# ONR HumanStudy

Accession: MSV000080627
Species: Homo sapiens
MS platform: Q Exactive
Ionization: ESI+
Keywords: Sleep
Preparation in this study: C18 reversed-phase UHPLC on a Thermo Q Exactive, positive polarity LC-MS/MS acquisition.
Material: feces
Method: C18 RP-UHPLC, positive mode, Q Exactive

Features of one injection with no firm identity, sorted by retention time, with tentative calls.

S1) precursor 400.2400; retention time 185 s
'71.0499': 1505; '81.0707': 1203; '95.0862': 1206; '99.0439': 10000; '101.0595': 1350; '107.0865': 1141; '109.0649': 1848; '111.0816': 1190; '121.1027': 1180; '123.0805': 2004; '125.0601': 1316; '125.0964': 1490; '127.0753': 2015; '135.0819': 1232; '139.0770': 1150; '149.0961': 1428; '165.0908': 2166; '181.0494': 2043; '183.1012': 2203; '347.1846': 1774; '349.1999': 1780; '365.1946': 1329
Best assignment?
Small ions: 111.0816 C7H11O+, 107.0865 C8H11+, 95.0862 C7H11+, 81.0707 C6H9+, 71.0499 C4H7O+. No formula scored well. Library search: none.

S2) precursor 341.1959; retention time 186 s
'58.0660': 909; '59.0495': 2120 = C3H7O+; '69.0343': 879 = C4H5O+; '81.0700': 1056 = C6H9+; '93.0705': 871 = C7H9+; '95.0491': 1053 = C6H7O+; '95.0855': 1003 = C7H11+; '97.0646': 960 = C6H9O+; '99.0439': 1849 = C5H7O2+; '107.0855': 1281 = C8H11+; '109.0648': 1184 = C7H9O+; '111.0804': 1023 = C7H11O+; '123.0802': 1052 = C8H11O+; '125.0962': 1160 = C8H13O+; '135.0806': 1031 = C9H11O+; '137.0598': 1119 = C8H9O2+; '137.0976': 919; '139.0771': 924; '153.0912': 1147 = C9H13O2+; '181.0495': 10000 = C9H9O4+; '307.1581': 908; '341.1987': 845 = precursor
Annotation?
Best ion formula, uncertain: C18H29O6+. Another ion of the same compound would help confirm this. Estimated probability 0.54.

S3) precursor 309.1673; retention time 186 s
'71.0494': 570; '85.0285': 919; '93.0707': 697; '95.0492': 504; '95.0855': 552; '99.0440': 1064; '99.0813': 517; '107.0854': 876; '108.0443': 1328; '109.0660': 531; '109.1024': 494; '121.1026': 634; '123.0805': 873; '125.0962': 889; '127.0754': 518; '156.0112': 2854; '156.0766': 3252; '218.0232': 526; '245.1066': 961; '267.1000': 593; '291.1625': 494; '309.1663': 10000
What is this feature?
Small ions: 109.1024 C8H13+, 109.0660 C7H9O+, 107.0854 C8H11+, 99.0813 C6H11O+, 95.0855 C7H11+, 93.0707 C7H9+, 85.0285 C4H5O2+. No formula scored well. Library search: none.

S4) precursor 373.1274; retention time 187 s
'59.0495': 1730 = C3H7O+; '71.0499': 1545 = C4H7O+; '95.0498': 1382 = C6H7O+; '97.0646': 1665 = C6H9O+; '99.0440': 4526 = C5H7O2+; '107.0864': 1372 = C8H11+; '109.0649': 1676 = C7H9O+; '111.0814': 1459 = C7H11O+; '123.0817': 1927; '125.0599': 1654 = C7H9O2+; '125.0961': 2729 = C8H13O+; '137.0616': 1903; '139.0757': 1617 = C8H11O2+; '151.0390': 4380 = C8H7O3+; '153.0563': 1482; '153.0927': 1561; '178.0624': 3171 = C10H10O3+•; '196.0732': 1938 = C10H12O4+•; '251.0744': 1591; '295.0960': 2654 = C18H15O4+ (loss of C2H6O3); '339.1858': 1541; '373.1257': 10000 = precursor
Best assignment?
Best ion formula, uncertain: C20H21O7+. This scan alone may not settle the call. Estimated probability 0.75.

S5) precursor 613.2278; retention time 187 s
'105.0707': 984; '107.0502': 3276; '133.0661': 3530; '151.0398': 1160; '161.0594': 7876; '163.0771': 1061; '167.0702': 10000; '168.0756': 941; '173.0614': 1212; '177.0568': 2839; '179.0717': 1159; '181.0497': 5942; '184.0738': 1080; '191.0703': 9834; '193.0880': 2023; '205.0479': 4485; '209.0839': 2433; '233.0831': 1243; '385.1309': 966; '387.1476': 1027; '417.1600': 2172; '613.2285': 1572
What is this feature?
Small ions: 107.0502 C7H7O+, 105.0707 C8H9+. No formula scored well. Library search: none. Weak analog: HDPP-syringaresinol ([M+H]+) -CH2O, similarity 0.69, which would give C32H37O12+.

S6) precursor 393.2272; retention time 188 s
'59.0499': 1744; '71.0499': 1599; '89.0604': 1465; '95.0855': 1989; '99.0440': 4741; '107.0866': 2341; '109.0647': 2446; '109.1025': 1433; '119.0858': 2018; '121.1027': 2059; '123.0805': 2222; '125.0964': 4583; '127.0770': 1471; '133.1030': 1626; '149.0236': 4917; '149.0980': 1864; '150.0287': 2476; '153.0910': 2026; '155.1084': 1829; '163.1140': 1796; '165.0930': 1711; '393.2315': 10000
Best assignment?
Small ions: 119.0858 C9H11+, 107.0866 C8H11+, 95.0855 C7H11+, 89.0604 C4H9O2+, 71.0499 C4H7O+, 59.0499 C3H7O+. Possible markers: 89.0604 (polyethylene glycol unit). No formula scored well. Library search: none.

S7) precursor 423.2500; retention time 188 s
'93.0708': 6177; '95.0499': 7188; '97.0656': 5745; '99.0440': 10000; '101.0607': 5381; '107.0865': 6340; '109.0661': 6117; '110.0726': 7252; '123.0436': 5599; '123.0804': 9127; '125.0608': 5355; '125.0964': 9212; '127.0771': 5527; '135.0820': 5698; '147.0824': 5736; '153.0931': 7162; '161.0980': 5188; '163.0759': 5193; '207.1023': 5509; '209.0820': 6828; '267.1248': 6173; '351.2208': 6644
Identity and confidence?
Small ions: 125.0608 C7H9O2+, 107.0865 C8H11+, 101.0607 C5H9O2+, 97.0656 C6H9O+, 95.0499 C6H7O+, 93.0708 C7H9+. No formula scored well. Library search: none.

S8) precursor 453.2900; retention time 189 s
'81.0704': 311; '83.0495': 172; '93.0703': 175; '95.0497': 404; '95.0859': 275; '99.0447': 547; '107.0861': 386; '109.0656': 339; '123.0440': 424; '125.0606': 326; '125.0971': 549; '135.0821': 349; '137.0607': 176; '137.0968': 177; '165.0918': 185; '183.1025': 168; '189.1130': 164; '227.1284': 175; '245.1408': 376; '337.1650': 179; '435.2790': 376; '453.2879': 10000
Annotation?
Mass differences fit H2O to 435.2790. Small ions: 137.0968 C9H13O+, 125.0971 C8H13O+, 125.0606 C7H9O2+, 109.0656 C7H9O+, 107.0861 C8H11+, 99.0447 C5H7O2+, 95.0859 C7H11+, 93.0703 C7H9+, 81.0704 C6H9+. Formula candidates: C23H41N4O3S+, score 0.17. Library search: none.

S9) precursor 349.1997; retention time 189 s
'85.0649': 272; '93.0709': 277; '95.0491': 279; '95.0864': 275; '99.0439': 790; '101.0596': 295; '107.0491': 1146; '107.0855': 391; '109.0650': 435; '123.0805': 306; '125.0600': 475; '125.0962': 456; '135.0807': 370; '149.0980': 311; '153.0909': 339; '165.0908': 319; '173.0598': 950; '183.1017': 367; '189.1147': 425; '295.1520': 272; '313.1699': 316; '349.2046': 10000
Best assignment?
Small ions: 107.0855 C8H11+, 95.0864 C7H11+, 93.0709 C7H9+. Formula candidates: C20H29O5+, score 0.46. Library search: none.

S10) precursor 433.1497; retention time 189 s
'95.0856': 1555 = C7H11+; '99.0440': 2228 = C5H7O2+; '107.0491': 10000 = C7H7O+; '121.0662': 1741; '125.0961': 1849 = C8H13O+; '131.0493': 4177 = C9H7O+; '133.0666': 2109; '147.0824': 1450; '149.0600': 2026 = C9H9O2+; '167.0702': 4346 = C9H11O3+; '173.0985': 2413; '177.0550': 2063 = C10H9O3+; '181.0495': 8267 = C9H9O4+; '187.1118': 3381 = C13H15O+; '207.0650': 5464 = C11H11O4+; '208.0713': 1552; '209.0810': 3584 = C11H13O4+; '209.1176': 2201 = C12H17O3+; '213.1290': 1600 = C15H17O+; '221.0820': 1996 = C12H13O4+; '307.1735': 3186; '403.1385': 1597 = C21H23O8+ (loss of CH2O)
Identity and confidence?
C22H25O9+; most likely C22H24O9 as [M+H]+. No structure assigned. This scan alone may not settle the call. Estimated probability 0.78.

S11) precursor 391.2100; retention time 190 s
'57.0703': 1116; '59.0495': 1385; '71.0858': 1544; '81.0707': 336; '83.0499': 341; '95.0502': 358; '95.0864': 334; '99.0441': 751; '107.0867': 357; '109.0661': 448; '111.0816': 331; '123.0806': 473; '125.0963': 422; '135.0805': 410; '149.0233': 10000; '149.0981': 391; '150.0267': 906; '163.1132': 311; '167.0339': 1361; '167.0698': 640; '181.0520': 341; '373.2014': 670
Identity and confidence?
Small ions: 71.0858 C5H11+, 59.0495 C3H7O+, 57.0703 C4H9+. No formula scored well. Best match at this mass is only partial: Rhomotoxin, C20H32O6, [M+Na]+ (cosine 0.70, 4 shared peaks).

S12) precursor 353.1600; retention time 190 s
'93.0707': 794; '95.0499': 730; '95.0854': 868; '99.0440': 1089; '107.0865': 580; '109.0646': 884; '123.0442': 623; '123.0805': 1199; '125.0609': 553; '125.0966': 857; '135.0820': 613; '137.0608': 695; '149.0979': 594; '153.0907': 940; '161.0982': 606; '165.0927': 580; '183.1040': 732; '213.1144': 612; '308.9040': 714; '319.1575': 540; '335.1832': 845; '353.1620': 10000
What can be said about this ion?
Small ions: 137.0608 C8H9O2+, 125.0609 C7H9O2+, 107.0865 C8H11+, 95.0854 C7H11+, 95.0499 C6H7O+, 93.0707 C7H9+. No formula scored well. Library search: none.

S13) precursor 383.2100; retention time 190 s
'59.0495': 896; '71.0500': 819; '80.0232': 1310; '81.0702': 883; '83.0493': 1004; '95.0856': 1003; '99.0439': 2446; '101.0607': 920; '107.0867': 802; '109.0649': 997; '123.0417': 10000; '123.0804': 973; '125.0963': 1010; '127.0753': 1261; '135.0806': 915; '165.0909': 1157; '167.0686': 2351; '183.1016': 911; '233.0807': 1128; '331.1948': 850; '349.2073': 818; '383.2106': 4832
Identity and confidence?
Small ions: 107.0867 C8H11+, 101.0607 C5H9O2+, 95.0856 C7H11+, 81.0702 C6H9+, 80.0232 C3H2N3+, 71.0500 C4H7O+, 59.0495 C3H7O+. Formula candidates: C18H31N4O3S+, score 0.10. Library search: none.

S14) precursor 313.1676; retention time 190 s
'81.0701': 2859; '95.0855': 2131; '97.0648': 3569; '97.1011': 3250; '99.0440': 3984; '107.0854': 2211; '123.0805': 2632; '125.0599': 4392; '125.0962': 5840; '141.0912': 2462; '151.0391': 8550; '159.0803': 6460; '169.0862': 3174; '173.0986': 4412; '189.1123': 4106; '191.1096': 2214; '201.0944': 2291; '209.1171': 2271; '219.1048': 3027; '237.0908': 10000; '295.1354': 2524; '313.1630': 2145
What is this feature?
Formula candidates: C15H26N2O3P+, score 0.59. If right, neutral C15H25N2O3P, [M+H]+. Under C15H26N2O3P+: assigned ions: 107.0854 C8H11+, 97.1011 C7H13+, 95.0855 C7H11+, 81.0701 C6H9+. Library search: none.

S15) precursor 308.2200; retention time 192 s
'93.0698': 371 = C7H9+; '95.0855': 361 = C7H11+; '99.0439': 719 = C5H7O2+; '101.0597': 322 = C5H9O2+; '107.0493': 488 = C7H7O+; '107.0856': 293 = C8H11+; '109.0649': 404 = C7H9O+; '121.1014': 326 = C9H13+; '123.0808': 439 = C8H11O+; '125.0602': 294 = C7H9O2+; '125.0962': 349 = C8H13O+; '131.0494': 311 = C9H7O+; '135.0809': 366 = C9H11O+; '145.1015': 387 = C11H13+; '165.0910': 312 = C10H13O2+; '183.1019': 404 = C10H15O3+; '187.1118': 298; '267.1057': 287; '273.1891': 289; '290.2108': 2134 = C18H28NO2+ (loss of H2O); '291.2227': 407; '308.2210': 10000 = precursor
What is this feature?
Ion formula C18H30NO3+; adduct and structure open. This scan alone may not settle the call. Estimated probability 0.95.

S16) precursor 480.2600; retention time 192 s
'85.0285': 1462 = C4H5O2+; '95.0855': 1213 = C7H11+; '107.0491': 10000 = C7H7O+; '137.0598': 1125 = C8H9O2+; '159.1170': 1029 = C12H15+; '161.1324': 964 = C12H17+; '187.1480': 1558 = C14H19+; '189.1274': 2986 = C13H17O+; '243.1372': 1140 = C16H19O2+; '283.1685': 5283 = C19H23O2+; '284.1724': 1285; '297.2252': 980; '309.1849': 1189; '315.2369': 2566; '327.1947': 1076 = C21H27O3+; '339.2317': 959 = C23H31O2+; '349.2158': 928 = C24H29O2+; '367.2279': 975 = C24H31O3+; '369.2062': 1047 = C23H29O4+; '375.2531': 1700 = C23H35O4+; '385.2384': 1246 = C24H33O4+ (loss of CH5NO4); '447.3452': 1201
Annotation?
Tentatively OCC1OC(OC(CCCCc2ccc(O)cc2)CCc2ccc(O)cc2)C(O)C(O)C1O or a related isomer (C25H34O8, [M+NH4]+). This scan alone may not settle the call. Estimated probability 0.53.
Candidates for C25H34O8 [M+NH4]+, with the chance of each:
OCC1OC(OC(CCCCc2ccc(O)cc2)CCc2ccc(O)cc2)C(O)C(O)C1O, p=0.53
OCC1OC(Oc2ccc(CCCCC(O)CCc3ccc(O)cc3)cc2)C(O)C(O)C1O, p=0.04
none of these, p=0.43

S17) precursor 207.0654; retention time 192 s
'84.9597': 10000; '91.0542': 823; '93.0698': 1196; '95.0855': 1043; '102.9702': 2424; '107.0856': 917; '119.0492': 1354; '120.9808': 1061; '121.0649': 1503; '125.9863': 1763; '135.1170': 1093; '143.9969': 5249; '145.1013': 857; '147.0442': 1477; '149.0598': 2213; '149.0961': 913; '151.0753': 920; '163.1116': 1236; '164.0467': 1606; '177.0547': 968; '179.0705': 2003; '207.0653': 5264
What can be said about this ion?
Best ion formula, uncertain: C11H11O4+. Some main peaks are unassigned, so the spectrum may be mixed.

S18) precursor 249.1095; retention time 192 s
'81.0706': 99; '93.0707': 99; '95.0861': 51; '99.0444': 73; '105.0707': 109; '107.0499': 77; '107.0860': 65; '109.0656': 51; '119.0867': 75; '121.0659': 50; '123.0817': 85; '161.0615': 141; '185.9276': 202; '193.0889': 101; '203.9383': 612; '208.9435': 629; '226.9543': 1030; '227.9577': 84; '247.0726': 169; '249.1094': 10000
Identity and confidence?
Ion formula C12H18NaO4+; adduct and structure open. Another ion of the same compound would help confirm this.

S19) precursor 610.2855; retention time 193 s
'69.0338': 1151 = C4H5O+; '85.0284': 956 = C4H5O2+; '87.0440': 1205 = C4H7O2+; '97.0283': 1779 = C5H5O2+; '107.0490': 1261 = C7H7O+; '115.0391': 2771 = C5H7O3+; '133.0497': 2189 = C5H9O4+; '150.0765': 567 = C5H12NO4+; '197.0598': 727 = C13H9O2+; '211.0753': 3162 = C14H11O2+; '225.0910': 855 = C15H13O2+; '235.0748': 869 = C16H11O2+; '281.1528': 10000 = C19H21O2+; '282.1561': 2303; '283.1693': 741 = C19H23O2+; '299.1631': 1085 = C19H23O3+; '305.1524': 1998 = C21H21O2+; '306.1570': 599; '323.1631': 945 = C21H23O3+; '347.1643': 1947; '377.1737': 615; '447.3467': 604
Best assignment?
Tentatively Aceroside III, OCC1(O)COC(OCC2OC(OC3CCCCc4ccc(O)c(c4)Oc4ccc(cc4)CC3)C(O)C(O)C2O)C1O or a related isomer (C30H40O12, [M+NH4]+). Estimated probability 0.52.
Candidates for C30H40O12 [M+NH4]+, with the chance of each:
Aceroside III, OCC1(O)COC(OCC2OC(OC3CCCCc4ccc(O)c(c4)Oc4ccc(cc4)CC3)C(O)C(O)C2O)C1O, p=0.34
OCC1(O)COC(OCC2OC(OC3CCCCc4ccc(O)c(c4)Oc4cccc(c4)CC3)C(O)C(O)C2O)C1O, p=0.13
none of these, p=0.53

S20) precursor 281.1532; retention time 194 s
'57.0703': 1411 = C4H9+; '93.0707': 536 = C7H9+; '95.0501': 502 = C6H7O+; '95.0854': 713 = C7H11+; '99.0441': 789 = C5H7O2+; '107.0492': 3760 = C7H7O+; '109.0660': 812 = C7H9O+; '109.1014': 681 = C8H13+; '127.1133': 1018; '133.0650': 674 = C9H9O+; '155.0102': 1788; '183.0833': 547; '187.1149': 532; '197.0599': 3120 = C13H9O2+ (loss of C6H12); '198.0674': 540; '199.0755': 1309 = C13H11O2+ (loss of C6H10); '211.0755': 10000 = C14H11O2+ (loss of C5H10); '212.0787': 1917; '213.0945': 511; '225.0910': 3438 = C15H13O2+ (loss of C4H8); '239.1070': 848 = C16H15O2+ (loss of C3H6); '281.1531': 5737 = precursor
Identity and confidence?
C19H21O2+; most likely C19H20O2 as [M+H]+. No structure assigned. Estimated probability 0.76.
Candidates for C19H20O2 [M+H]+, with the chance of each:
Oc1ccc2cc1-c1cc(ccc1O)CCCC=CCC2 (in silico), p=0.07
Oc1ccc2cc1Oc1ccc(cc1)CCCC=CCC2, p=0.04
none of these, p=0.89

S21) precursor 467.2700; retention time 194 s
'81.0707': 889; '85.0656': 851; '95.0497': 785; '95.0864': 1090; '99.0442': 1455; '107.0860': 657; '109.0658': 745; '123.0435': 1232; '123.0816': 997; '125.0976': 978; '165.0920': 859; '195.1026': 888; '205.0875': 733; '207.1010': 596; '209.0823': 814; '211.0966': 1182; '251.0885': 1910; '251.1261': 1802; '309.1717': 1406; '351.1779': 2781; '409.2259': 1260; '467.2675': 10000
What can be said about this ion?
Small ions: 123.0816 C8H11O+, 109.0658 C7H9O+, 107.0860 C8H11+, 95.0864 C7H11+, 95.0497 C6H7O+, 85.0656 C5H9O+, 81.0707 C6H9+. No formula scored well. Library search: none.

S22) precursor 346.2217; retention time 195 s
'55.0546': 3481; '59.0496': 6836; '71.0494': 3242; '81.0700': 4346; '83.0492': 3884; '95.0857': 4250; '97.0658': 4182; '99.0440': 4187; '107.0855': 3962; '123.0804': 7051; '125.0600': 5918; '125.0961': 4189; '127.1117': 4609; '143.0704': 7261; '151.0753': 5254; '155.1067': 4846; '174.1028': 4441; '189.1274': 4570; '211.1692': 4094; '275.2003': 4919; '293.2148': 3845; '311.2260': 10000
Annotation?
Small ions: 107.0855 C8H11+, 97.0658 C6H9O+, 95.0857 C7H11+, 81.0700 C6H9+, 59.0496 C3H7O+, 55.0546 C4H7+. No formula scored well. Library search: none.
